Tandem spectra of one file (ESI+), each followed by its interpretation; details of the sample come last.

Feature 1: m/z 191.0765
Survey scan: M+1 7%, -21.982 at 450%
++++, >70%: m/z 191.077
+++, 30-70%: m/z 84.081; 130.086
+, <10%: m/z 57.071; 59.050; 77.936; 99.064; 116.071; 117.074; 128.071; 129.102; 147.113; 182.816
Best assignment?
Unknown. Elutes at 726 s. Energy setting: 35.

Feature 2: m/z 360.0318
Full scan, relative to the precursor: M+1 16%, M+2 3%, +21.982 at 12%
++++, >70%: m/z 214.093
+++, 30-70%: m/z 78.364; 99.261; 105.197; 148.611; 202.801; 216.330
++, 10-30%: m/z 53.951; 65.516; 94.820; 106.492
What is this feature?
Composition C11H15KNO10+; not identified further. This ion alone may not settle the call. Some main peaks are unassigned, so the spectrum may be mixed. Elutes at 752 s. Energy setting: 35.

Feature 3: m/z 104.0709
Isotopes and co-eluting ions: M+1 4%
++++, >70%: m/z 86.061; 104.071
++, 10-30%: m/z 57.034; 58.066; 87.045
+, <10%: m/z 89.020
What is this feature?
Tentatively 3-aminoisobutanoic acid, CC(CN)C(=O)O (C4H9NO2, [M+H]+). Elutes at 779 s. Energy setting: 35.
Peaks:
104.071 precursor
87.045 C4H7O2+ (NH3 lost)
86.061 C4H8NO+ (H2O lost)
58.066 C3H8N+ (CH2O2 lost)
57.034 C3H5O+ (CH5NO lost)
Ranked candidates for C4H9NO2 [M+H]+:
3-aminoisobutanoic acid, CC(CN)C(=O)O (62%)
something else (38%)

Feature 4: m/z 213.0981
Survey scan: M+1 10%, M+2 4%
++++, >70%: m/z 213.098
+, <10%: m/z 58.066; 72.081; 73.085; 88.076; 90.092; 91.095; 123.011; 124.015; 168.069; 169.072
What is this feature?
Composition C7H18NO4S+; not identified further. What was isolated is the M+1 isotope of that ion. Elutes at 752 s. Energy setting: 35.

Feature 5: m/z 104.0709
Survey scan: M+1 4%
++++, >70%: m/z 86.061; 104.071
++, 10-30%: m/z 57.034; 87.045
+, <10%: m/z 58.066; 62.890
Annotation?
Tentatively 3-aminoisobutanoic acid, CC(CN)C(=O)O (C4H9NO2, [M+H]+). Elutes at 732 s. Energy setting: 35.
Peaks:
104.071 precursor
87.045 C4H7O2+ (NH3 lost)
86.061 C4H8NO+ (H2O lost)
58.066 C3H8N+ (CH2O2 lost)
57.034 C3H5O+ (CH5NO lost)
Ranked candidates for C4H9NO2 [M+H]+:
3-aminoisobutanoic acid, CC(CN)C(=O)O (62%)
something else (38%)

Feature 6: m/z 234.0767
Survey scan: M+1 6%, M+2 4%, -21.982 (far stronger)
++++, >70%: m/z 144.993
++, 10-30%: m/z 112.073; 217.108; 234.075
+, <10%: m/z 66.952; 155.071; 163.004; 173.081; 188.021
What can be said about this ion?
Tentatively C[N+](C)(CCO)CCCS(=O)(=O)[O-] (C7H17NO4S, [M+Na]+). Class: Organic sulfonic acids and derivatives. Elutes at 726 s. Energy setting: 35.
Peaks:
234.075 precursor
144.993 C3H6NaO3S+ (C4H11NO lost)
112.073 C4H11NNaO+
Ranked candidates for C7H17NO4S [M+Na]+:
C[N+](C)(CCO)CCCS(=O)(=O)[O-] (59%)
something else (41%)

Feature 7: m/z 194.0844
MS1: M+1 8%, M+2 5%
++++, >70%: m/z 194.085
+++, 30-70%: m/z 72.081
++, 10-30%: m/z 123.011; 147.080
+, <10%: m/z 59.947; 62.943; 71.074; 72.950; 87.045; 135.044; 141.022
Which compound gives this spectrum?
Tentative composition C7H16NO3S+. Elutes at 729 s. Energy setting: 35.
Peaks:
194.085 precursor
123.011 C3H7O3S+ (C4H9N lost)
87.045 C4H7O2+
72.081 C4H10N+

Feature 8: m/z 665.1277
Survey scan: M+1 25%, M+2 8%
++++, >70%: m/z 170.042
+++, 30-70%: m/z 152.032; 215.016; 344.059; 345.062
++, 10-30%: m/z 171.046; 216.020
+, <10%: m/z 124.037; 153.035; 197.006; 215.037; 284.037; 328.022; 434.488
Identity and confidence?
Tentative composition C22H30N2NaO20+. Elutes at 739 s. Energy setting: 35.
Peaks:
344.059 C11H15NNaO10+
170.042 C5H9NNaO4+
152.032 C5H7NNaO3+
124.037 C4H7NNaO2+

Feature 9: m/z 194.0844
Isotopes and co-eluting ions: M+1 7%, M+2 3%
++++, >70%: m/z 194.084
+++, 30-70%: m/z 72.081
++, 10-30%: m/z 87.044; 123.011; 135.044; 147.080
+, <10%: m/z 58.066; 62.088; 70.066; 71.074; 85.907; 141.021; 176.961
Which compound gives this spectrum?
Tentative composition C7H16NO3S+. Elutes at 785 s. Energy setting: 35.
Peaks:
194.084 precursor
123.011 C3H7O3S+ (C4H9N lost)
87.044 C4H7O2+
72.081 C4H10N+
70.066 C4H8N+
58.066 C3H8N+

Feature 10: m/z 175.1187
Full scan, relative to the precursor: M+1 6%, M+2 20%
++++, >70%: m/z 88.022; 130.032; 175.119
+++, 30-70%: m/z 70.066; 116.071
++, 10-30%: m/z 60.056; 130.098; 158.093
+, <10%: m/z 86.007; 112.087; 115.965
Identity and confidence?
Likely Arginine, NC(N)=NCCCC(N)C(=O)O (C6H14N4O2, [M+H]+). Elutes at 733 s. Energy setting: 35.

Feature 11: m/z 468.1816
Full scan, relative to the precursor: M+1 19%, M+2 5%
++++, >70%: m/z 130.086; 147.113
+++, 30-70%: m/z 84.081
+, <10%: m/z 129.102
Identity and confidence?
Formula candidates: C17H30N3O12+ (88% of fragment height). Top candidate: [M+H]+ of C17H29N3O12. If C17H30N3O12+: fragment formulas: 147.113 C6H15N2O2+, 130.086 C6H12NO2+, 129.102 C6H13N2O+, 84.081 C5H10N+. Elutes at 745 s. Energy setting: 35.

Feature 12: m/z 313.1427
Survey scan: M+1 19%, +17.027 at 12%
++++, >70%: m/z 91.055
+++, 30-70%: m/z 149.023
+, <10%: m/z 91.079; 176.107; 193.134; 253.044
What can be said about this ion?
[M+H]+ of C19H20O4; probably Benzyl butyl phthalate, CCCCOC(=O)c1ccccc1C(=O)OCc1ccccc1 or a near isomer. Elutes at 769 s. Energy setting: 35.
Peaks:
149.023 C8H5O3+
91.055 C7H7+
Ranked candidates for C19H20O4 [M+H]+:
Benzyl butyl phthalate, CCCCOC(=O)c1ccccc1C(=O)OCc1ccccc1 (86%)
something else (14%)

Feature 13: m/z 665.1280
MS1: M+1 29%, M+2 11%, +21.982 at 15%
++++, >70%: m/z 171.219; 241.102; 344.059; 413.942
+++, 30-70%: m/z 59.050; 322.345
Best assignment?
Ion C22H30N2NaO20+, likely [2M+Na]+ of C11H15NO10; structure open. This ion alone may not settle the call. Elutes at 762 s. Energy setting: 35.
Peaks:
344.059 C11H15NNaO10+
241.102 C19H13+
59.050 C3H7O+

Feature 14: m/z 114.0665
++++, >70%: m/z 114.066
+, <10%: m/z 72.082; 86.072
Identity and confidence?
Ion C4H8N3O+, likely [M+H]+ of C4H7N3O; structure open. A better scan would help confirm this. The spectrum may be mixed. Elutes at 729 s. Energy setting: 35.
Peaks:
114.066 precursor
86.072 C3H8N3+ (CO lost)
Ranked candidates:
Creatinine, CN1CC(=O)NC1=N as [M+H]+ (39%)
Creatine, CN(CC(=O)O)C(=N)N as [M+H-H2O]+ (5%)
2-amino-3-methylimidazol-4-ol, Cn1c(O)cnc1N as [M+H]+ (3%)
something else (53%)

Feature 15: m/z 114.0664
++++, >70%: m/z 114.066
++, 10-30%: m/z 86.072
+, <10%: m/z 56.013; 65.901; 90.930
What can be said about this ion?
Ion C4H8N3O+, likely [M+H]+ of C4H7N3O; structure open. The spectrum may be mixed. Elutes at 782 s. Energy setting: 35.
Peaks:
114.066 precursor
86.072 C3H8N3+ (CO lost)
56.013 C2H2NO+ (C2H6N2 lost)
Ranked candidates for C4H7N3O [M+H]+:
Creatinine, CN1CC(=O)NC1=N (27%)
something else (73%)

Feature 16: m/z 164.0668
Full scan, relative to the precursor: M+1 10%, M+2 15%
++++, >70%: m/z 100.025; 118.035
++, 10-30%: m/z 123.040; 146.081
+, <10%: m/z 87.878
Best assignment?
Probably not a sample metabolite as such: magnesium adduct ion, MgC6H10N3O+. Elutes at 772 s. Energy setting: 35.

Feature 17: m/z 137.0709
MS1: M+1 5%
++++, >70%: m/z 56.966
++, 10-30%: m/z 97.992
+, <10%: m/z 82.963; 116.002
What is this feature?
Composition C7H9N2O+; not identified further. A better scan would help confirm this. Some main peaks are unassigned, so the spectrum may be mixed. Elutes at 729 s. Energy setting: 35.

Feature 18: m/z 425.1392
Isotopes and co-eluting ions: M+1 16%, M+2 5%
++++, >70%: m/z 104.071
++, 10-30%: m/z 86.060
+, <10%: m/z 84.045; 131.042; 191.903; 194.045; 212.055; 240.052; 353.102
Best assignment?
By mass alone: 104.071 C4H10NO2+, 86.060 C4H8NO+. Elutes at 752 s. Energy setting: 35.

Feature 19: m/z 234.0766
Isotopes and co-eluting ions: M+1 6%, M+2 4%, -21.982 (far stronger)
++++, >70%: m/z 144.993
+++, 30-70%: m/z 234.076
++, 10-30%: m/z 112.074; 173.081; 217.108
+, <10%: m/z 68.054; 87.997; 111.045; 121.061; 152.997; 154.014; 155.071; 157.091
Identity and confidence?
Tentatively C[N+](C)(CCO)CCCS(=O)(=O)[O-] (C7H17NO4S, [M+Na]+). Elutes at 759 s. Energy setting: 35.
Peaks:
234.076 precursor
144.993 C3H6NaO3S+ (C4H11NO lost)
112.074 C4H11NNaO+
Ranked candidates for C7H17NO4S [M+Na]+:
C[N+](C)(CCO)CCCS(=O)(=O)[O-] (59%)
something else (41%)

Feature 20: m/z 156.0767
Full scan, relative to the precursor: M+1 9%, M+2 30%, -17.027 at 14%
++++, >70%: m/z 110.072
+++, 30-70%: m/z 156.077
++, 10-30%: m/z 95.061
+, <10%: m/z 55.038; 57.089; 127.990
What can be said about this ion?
Ion C6H10N3O2+, likely [M+H]+ of C6H9N3O2; structure open. Elutes at 775 s. Energy setting: 35.
Peaks:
156.077 precursor
110.072 C5H8N3+ (CH2O2 lost)
95.061 C5H7N2+ (CH3NO2 lost)
Ranked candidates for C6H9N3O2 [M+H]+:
histidine, NC(Cc1c[nH]cn1)C(=O)O (38%)
Cc1ncc(N)n1CC(=O)O (in silico) (7%)
3-(1-Pyrazolyl)-alanine, NC(Cn1cccn1)C(=O)O (5%)
something else (50%)

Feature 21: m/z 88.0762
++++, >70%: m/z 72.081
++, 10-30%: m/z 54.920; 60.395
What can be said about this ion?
Composition C4H10NO+; not identified further. Elutes at 742 s. Energy setting: 35.

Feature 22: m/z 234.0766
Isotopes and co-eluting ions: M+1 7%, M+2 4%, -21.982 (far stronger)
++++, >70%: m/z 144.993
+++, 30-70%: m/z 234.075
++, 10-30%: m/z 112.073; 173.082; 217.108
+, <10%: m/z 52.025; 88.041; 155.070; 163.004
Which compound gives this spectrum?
Tentatively C[N+](C)(CCO)CCCS(=O)(=O)[O-] (C7H17NO4S, [M+Na]+). Elutes at 782 s. Energy setting: 35.
Peaks:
234.075 precursor
163.004 C3H8NaO4S+ (C4H9N lost)
144.993 C3H6NaO3S+ (C4H11NO lost)
112.073 C4H11NNaO+
Ranked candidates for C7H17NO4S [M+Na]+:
C[N+](C)(CCO)CCCS(=O)(=O)[O-] (59%)
something else (41%)

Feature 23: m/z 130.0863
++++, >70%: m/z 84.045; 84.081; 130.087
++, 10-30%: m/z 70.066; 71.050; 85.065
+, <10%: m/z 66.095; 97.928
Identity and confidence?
Tentatively Pipecolic acid, O=C(O)C1CCCCN1 (C6H11NO2, [M+H]+). The spectrum may be mixed. Elutes at 762 s. Energy setting: 35.
Peaks:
130.087 precursor
85.065 C5H9O+ (CH3NO lost)
84.081 C5H10N+ (CH2O2 lost)
84.045 C4H6NO+ (C2H6O lost)
71.050 C4H7O+ (C2H5NO lost)
70.066 C4H8N+ (C2H4O2 lost)
Ranked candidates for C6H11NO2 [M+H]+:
Pipecolic acid, O=C(O)C1CCCCN1 (68%)
something else (32%)

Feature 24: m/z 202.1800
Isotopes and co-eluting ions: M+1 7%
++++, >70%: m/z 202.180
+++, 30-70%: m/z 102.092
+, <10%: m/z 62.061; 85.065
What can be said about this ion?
Likely 4-Hydroxy-1-(2-hydroxyethyl)-2,2,6,6-tetramethylpiperidine, CC1(C)CC(O)CC(C)(C)N1CCO (C11H23NO2, [M+H]+). Elutes at 786 s. Energy setting: 35.
Peaks:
202.180 precursor
102.092 C5H12NO+
85.065 C5H9O+
62.061 C2H8NO+
Ranked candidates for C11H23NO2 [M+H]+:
4-Hydroxy-1-(2-hydroxyethyl)-2,2,6,6-tetramethylpiperidine, CC1(C)CC(O)CC(C)(C)N1CCO (78%)
1-(2-hydroxyethyl)-2,2,5,6-tetramethylpiperidin-4-ol, CC1C(O)CC(C)(C)N(CCO)C1C (4%)
1-(2-hydroxyethyl)-2,2,5,5-tetramethylpiperidin-4-ol, CC1(C)CN(CCO)C(C)(C)CC1O (4%)
something else (14%)

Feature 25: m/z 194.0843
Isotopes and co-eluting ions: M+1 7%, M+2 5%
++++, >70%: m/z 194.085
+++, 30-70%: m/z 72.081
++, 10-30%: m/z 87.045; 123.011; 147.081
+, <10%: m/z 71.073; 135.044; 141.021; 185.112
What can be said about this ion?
Tentative composition C7H16NO3S+. Elutes at 758 s. Energy setting: 35.
Peaks:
194.085 precursor
123.011 C3H7O3S+ (C4H9N lost)
87.045 C4H7O2+
72.081 C4H10N+

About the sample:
Sample origin: Mus musculus
Mass spectrometer: Thermo Q Exactive Orbitrap
Treatment: 13C-glucose infusion of dam for 3 hours
Health: normal pregnancy (euglycemic)
Time: embryonic day 18
Material: fetal brain
Genotype: wild type dam
Run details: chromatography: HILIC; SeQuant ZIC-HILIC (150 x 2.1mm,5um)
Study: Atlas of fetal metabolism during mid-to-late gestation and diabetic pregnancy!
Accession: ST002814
